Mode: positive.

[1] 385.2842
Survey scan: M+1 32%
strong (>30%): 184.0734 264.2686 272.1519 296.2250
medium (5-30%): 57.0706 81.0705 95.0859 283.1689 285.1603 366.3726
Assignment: By mass alone: 95.0859 C7H11+, 81.0705 C6H9+. RT 12.9 min. Collision energy 30.

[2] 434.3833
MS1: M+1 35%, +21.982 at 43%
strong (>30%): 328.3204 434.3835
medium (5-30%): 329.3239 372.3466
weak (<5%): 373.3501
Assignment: Composition C24H52NO5+; not identified further. RT 12.9 min. Collision energy 30.

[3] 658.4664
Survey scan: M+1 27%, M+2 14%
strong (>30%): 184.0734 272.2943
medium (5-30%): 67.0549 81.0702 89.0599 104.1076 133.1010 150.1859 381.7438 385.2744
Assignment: By mass alone: 133.1010 C10H13+, 104.1076 C5H14NO+, 89.0599 C4H9O2+, 81.0702 C6H9+. RT 13.1 min. Collision energy 30.

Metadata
Sample origin: Mus musculus
Mass spectrometer: Thermo Q Exactive Orbitrap
Method: positive mode
Strain: C57BL/6
Treatment: unilateral ischemia-reperfusion (UIR)
Time: day 21 after surgery
Material: kidney
Run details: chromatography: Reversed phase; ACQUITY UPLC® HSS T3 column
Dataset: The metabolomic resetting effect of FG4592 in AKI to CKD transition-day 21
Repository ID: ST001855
